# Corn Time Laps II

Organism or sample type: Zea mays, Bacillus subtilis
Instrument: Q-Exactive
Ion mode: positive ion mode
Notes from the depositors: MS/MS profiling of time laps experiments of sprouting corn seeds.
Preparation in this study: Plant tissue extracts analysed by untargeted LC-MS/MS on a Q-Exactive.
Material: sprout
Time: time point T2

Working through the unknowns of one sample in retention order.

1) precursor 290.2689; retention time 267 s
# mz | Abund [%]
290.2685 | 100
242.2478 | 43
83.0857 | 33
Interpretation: Composition C16H36NO3+; not identified further. Likely class: Organonitrogen compounds. This scan alone may not settle the call.
Peak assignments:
- 290.2685: C16H36NO3+ (precursor)
- 242.2478: C15H32NO+
- 83.0857: C6H11+
Structure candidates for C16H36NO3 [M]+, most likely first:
- dodecyl-hydroxy-bis(2-hydroxyethyl)azanium, CCCCCCCCCCCC[N+](O)(CCO)CCO 45%
- something else 55%

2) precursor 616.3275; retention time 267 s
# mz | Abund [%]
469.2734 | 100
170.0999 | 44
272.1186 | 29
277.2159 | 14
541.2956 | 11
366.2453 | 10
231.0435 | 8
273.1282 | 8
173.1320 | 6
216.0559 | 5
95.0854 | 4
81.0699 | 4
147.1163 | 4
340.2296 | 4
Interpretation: Tentative composition C29H50N3O9S+. This scan alone may not settle the call.
Peak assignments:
- 541.2956: C27H45N2O7S+
- 469.2734: C24H41N2O5S+
- 366.2453: C21H36NO2S+
- 277.2159: C18H29O2+
- 273.1282: C20H17O+
- 272.1186: C18H14N3+
- 173.1320: C13H17+
- 170.0999: C9H16NS+
- 147.1163: C11H15+
- 95.0854: C7H11+
- 81.0699: C6H9+

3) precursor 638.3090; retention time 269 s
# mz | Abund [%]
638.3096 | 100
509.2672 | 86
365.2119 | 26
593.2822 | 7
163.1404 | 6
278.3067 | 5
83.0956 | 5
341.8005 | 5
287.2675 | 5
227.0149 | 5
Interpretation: Tentative composition C29H49N3NaO9S+. This ion alone may not settle the call.
Peak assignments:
- 638.3096: C29H49N3NaO9S+ (precursor)
- 227.0149: C4H7N2O9+

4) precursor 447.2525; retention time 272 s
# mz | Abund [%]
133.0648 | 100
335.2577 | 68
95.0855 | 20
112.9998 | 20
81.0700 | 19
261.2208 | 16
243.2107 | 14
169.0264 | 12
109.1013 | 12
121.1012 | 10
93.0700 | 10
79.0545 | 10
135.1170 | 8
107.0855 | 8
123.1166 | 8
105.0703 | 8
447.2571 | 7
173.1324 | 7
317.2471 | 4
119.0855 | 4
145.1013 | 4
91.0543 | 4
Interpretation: Tentative composition C22H40O7P+.
Peak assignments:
- 335.2577: C21H35O3+
- 317.2471: C21H33O2+
- 261.2208: C18H29O+
- 243.2107: C18H27+
- 173.1324: C13H17+
- 169.0264: C4H10O5P+
- 135.1170: C10H15+
- 133.0648: C9H9O+
- 123.1166: C9H15+
- 121.1012: C9H13+
- 112.9998: CH6O4P+
- 109.1013: C8H13+
- 107.0855: C8H11+
- 105.0703: C8H9+
- 95.0855: C7H11+
- 93.0700: C7H9+
- 81.0700: C6H9+
- 79.0545: C6H7+
Structure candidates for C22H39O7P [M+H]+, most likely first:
- CCC=CCC=CCC=CCCCCCCCC(=O)OCC(O)COP(=O)(O)OC (in silico) 17%
- something else 83%

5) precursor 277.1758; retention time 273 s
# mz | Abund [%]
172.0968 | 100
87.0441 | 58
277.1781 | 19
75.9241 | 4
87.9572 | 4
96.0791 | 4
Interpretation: Likely formula C12H24N2O5 ([M+H]+, ion C12H25N2O5+).
Peak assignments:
- 277.1781: C12H25N2O5+ (precursor)
- 172.0968: C8H14NO3+
- 87.0441: C4H7O2+

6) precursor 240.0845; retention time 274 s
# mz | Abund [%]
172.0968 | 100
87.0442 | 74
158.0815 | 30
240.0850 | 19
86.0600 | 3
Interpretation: Likely formula C9H15NO5 ([M+Na]+, ion C9H15NNaO5+). Likely class: Carboxylic acids and derivatives. This ion alone may not settle the call.
Peak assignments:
- 240.0850: C9H15NNaO5+ (precursor)
- 172.0968: C8H14NO3+
- 158.0815: C7H12NO3+
- 87.0442: C4H7O2+

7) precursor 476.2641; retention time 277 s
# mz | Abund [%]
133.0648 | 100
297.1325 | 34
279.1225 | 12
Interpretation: Tentative composition C26H38NO7+.
Peak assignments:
- 297.1325: C15H21O6+
- 279.1225: C15H19O5+
- 133.0648: C9H9O+

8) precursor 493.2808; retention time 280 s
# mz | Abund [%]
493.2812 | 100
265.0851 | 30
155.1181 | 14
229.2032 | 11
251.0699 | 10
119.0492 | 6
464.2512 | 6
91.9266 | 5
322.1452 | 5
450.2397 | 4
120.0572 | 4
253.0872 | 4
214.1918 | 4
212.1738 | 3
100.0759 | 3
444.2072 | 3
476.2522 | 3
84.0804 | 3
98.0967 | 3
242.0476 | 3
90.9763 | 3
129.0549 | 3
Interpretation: [M+H]+ of C28H36N4O4; a weak lead is O=C1C2c3cc(ccc3OC2c2ccc(O)cc2)C2CC(O)=NCCCN1CCCCNCCCN2 or something close to it.
Peak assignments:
- 493.2812: C28H37N4O4+ (precursor)
- 450.2397: C26H32N3O4+
- 265.0851: C17H13O3+
- 251.0699: C16H11O3+
- 229.2032: C11H25N4O+
- 214.1918: C11H24N3O+
- 155.1181: C8H15N2O+
- 129.0549: C6H9O3+
- 120.0572: C8H8O+•
- 119.0492: C8H7O+
- 100.0759: C5H10NO+
- 98.0967: C6H12N+
- 84.0804: C5H10N+
Structure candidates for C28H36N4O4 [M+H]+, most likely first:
- O=C1C2c3cc(ccc3OC2c2ccc(O)cc2)C2CC(O)=NCCCN1CCCCNCCCN2 35%
- O=C1CC2NCCCNCCCCN(CCCN1)C(=O)C=Cc1ccc(O)c(c1)Oc1ccc2cc1 12%
- O=C1CC2NCCCNCCCCN(CCCN1)C(=O)C1c3c(cccc32)OC1c1ccc(O)cc1 11%
- O=C1CC2NCCCCNCCCN(CCCN1)C(=O)C1c3cc2ccc3OC1c1ccc(O)cc1 6%
- something else 36%

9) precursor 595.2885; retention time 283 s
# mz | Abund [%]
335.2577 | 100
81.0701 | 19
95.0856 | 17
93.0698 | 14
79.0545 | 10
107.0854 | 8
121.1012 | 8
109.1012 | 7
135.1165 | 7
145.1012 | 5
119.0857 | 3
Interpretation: Probably LPI 18:3, C27H47O12P, as [M+H]+.
Peak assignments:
- 335.2577: C21H35O3+
- 145.1012: C11H13+
- 135.1165: C10H15+
- 121.1012: C9H13+
- 109.1012: C8H13+
- 107.0854: C8H11+
- 95.0856: C7H11+
- 93.0698: C7H9+
- 81.0701: C6H9+
- 79.0545: C6H7+

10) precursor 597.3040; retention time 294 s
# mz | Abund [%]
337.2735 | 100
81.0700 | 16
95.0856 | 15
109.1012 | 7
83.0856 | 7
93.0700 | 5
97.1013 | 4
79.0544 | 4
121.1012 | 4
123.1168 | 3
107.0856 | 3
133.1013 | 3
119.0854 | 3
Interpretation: A weak lead: LPI 18:2, C27H49O12P, [M+H]+.
Peak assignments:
- 337.2735: C21H37O3+
- 109.1012: C8H13+
- 95.0856: C7H11+
- 93.0700: C7H9+
- 83.0856: C6H11+
- 81.0700: C6H9+

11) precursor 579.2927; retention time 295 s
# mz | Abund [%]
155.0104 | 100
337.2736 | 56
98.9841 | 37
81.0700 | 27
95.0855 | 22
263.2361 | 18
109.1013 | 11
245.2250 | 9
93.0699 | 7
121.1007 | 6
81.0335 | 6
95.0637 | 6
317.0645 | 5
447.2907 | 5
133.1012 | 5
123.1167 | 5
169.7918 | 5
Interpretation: Tentative composition C27H48O11P+. Likely class: Glycerophospholipids.
Peak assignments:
- 337.2736: C21H37O3+
- 263.2361: C18H31O+
- 155.0104: C3H8O5P+
- 133.1012: C10H13+
- 123.1167: C9H15+
- 121.1007: C9H13+
- 109.1013: C8H13+
- 98.9841: H4O4P+
- 95.0855: C7H11+
- 93.0699: C7H9+
- 81.0700: C6H9+
- 81.0335: C5H5O+

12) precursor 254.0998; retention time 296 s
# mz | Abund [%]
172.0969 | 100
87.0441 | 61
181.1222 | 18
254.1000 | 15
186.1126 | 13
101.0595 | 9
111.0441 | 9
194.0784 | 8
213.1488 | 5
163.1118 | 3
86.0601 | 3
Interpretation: [M+Na]+ of C10H17NO5; best candidate, uncertain: 2-[acetyl(2-acetyloxyethyl)amino]ethyl acetate, CC(=O)OCCN(CCOC(C)=O)C(C)=O. Likely class: Carboxylic acids and derivatives.
Peak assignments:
- 254.1000: C10H17NNaO5+ (precursor)
- 194.0784: C8H13NNaO3+
- 186.1126: C9H16NO3+
- 172.0969: C8H14NO3+
- 111.0441: C6H7O2+
- 101.0595: C5H9O2+
- 87.0441: C4H7O2+
Structure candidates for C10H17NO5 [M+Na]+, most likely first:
- 2-[acetyl(2-acetyloxyethyl)amino]ethyl acetate, CC(=O)OCCN(CCOC(C)=O)C(C)=O 64%
- something else 36%

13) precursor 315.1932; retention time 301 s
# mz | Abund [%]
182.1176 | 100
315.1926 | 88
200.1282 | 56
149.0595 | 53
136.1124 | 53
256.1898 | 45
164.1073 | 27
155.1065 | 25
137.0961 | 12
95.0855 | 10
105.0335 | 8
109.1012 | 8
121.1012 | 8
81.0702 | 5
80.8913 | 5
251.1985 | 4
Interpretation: Tentative composition C18H28NaO3+. Much of the strong signal is not assigned to this ion.

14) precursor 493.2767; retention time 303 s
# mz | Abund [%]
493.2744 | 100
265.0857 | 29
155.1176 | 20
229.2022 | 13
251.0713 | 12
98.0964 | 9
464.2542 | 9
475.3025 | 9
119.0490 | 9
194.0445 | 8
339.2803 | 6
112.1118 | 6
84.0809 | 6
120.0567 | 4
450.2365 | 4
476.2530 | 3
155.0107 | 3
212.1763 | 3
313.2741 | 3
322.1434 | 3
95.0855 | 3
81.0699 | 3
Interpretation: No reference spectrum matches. Ranked ion formulas (unconfirmed): C23H37N6O6+ (77% of fragment height). Low-mass fragments fit 155.1176 C8H15N2O+, 112.1118 C7H14N+, 98.0964 C6H12N+, 95.0855 C7H11+, 84.0809 C5H10N+, 81.0699 C6H9+. Commonly read as 84.0809 (lysine or pipecolate immonium), though other structures fit.

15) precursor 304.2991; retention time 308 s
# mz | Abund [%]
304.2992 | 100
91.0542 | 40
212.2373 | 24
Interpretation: [M]+ of C21H38N: Benzododecinium, CCCCCCCCCCCC[N+](C)(C)Cc1ccccc1, or an isomer much like it. Likely class: Benzene and substituted derivatives.
Peak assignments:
- 304.2992: C21H38N+ (precursor)
- 212.2373: C14H30N+
- 91.0542: C7H7+
Structure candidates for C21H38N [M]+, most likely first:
- Benzododecinium, CCCCCCCCCCCC[N+](C)(C)Cc1ccccc1 97%
- something else 3%

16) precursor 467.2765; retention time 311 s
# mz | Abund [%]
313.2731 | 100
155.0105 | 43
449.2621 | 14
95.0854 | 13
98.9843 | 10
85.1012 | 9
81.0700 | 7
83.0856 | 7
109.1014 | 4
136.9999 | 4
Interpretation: Tentative composition C22H44O8P+. Likely class: Glycerophospholipids.
Peak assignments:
- 313.2731: C19H37O3+
- 155.0105: C3H8O5P+
- 98.9843: H4O4P+
- 95.0854: C7H11+
- 85.1012: C6H13+
- 83.0856: C6H11+
- 81.0700: C6H9+

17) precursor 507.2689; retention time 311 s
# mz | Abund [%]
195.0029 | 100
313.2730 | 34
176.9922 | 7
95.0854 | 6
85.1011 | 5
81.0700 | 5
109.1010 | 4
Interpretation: Probably LPG 16:0, C22H45O9P, as [M+Na]+.
Peak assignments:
- 313.2730: C19H37O3+
- 195.0029: C3H9NaO6P+
- 176.9922: C3H7NaO5P+
- 109.1010: C8H13+
- 95.0854: C7H11+
- 85.1011: C6H13+
- 81.0700: C6H9+

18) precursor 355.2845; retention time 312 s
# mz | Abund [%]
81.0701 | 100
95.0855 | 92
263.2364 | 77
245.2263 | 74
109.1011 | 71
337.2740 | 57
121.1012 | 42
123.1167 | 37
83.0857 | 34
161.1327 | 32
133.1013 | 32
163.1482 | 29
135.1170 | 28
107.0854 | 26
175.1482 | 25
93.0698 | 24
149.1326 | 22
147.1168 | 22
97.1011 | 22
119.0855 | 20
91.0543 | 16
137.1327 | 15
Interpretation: Likely formula C21H38O4 ([M+H]+, ion C21H39O4+).
Peak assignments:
- 337.2740: C21H37O3+
- 263.2364: C18H31O+
- 245.2263: C18H29+
- 175.1482: C13H19+
- 163.1482: C12H19+
- 161.1327: C12H17+
- 149.1326: C11H17+
- 147.1168: C11H15+
- 137.1327: C10H17+
- 135.1170: C10H15+
- 133.1013: C10H13+
- 123.1167: C9H15+
- 121.1012: C9H13+
- 119.0855: C9H11+
- 109.1011: C8H13+
- 107.0854: C8H11+
- 97.1011: C7H13+
- 95.0855: C7H11+
- 93.0698: C7H9+
- 91.0543: C7H7+
- 83.0857: C6H11+
- 81.0701: C6H9+

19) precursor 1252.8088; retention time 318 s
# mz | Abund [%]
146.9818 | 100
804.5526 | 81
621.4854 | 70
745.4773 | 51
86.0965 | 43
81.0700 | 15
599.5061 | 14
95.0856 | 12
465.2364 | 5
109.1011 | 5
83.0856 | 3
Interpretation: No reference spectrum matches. No formula scored well. Low-mass fragments fit 95.0856 C7H11+, 86.0965 C5H12N+, 81.0700 C6H9+.

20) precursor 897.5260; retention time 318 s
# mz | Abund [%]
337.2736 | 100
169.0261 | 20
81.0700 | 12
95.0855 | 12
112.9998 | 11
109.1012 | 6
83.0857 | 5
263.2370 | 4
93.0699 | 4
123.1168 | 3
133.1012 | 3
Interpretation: Likely formula C22H41O7P ([2M+H]+, ion C44H83O14P2+). This ion alone may not settle the call.
Peak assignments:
- 337.2736: C21H37O3+
- 169.0261: C4H10O5P+
- 112.9998: CH6O4P+
- 109.1012: C8H13+
- 95.0855: C7H11+
- 83.0857: C6H11+
- 81.0700: C6H9+

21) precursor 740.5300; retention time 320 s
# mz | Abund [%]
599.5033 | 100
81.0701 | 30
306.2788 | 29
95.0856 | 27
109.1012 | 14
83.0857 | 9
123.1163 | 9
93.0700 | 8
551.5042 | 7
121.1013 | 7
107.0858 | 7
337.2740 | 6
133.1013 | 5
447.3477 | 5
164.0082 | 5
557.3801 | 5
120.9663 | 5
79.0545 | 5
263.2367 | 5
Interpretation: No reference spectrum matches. Ranked ion formulas (unconfirmed): C41H74NO10+ (90% of fragment height). The first would be C41H73NO10 as [M+H]+. If C41H74NO10+: peaks explained: 599.5033 C39H67O4+, 551.5042 C35H67O4+, 447.3477 C28H47O4+, 337.2740 C21H37O3+, 306.2788 C20H36NO+, 263.2367 C18H31O+, 133.1013 C10H13+, 123.1163 C9H15+, 121.1013 C9H13+, 109.1012 C8H13+, 107.0858 C8H11+, 95.0856 C7H11+, 93.0700 C7H9+, 83.0857 C6H11+, 81.0701 C6H9+, 79.0545 C6H7+.

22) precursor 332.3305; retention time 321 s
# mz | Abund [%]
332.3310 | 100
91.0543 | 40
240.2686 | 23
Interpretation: [M]+ of C23H42N: Benzyl-dimethyl-tetradecylammonium, CCCCCCCCCCCCCC[N+](C)(C)Cc1ccccc1, or an isomer much like it. Likely class: Benzene and substituted derivatives.
Peak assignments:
- 332.3310: C23H42N+ (precursor)
- 240.2686: C16H34N+
- 91.0543: C7H7+
Structure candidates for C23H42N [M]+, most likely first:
- Benzyl-dimethyl-tetradecylammonium, CCCCCCCCCCCCCC[N+](C)(C)Cc1ccccc1 97%
- something else 3%
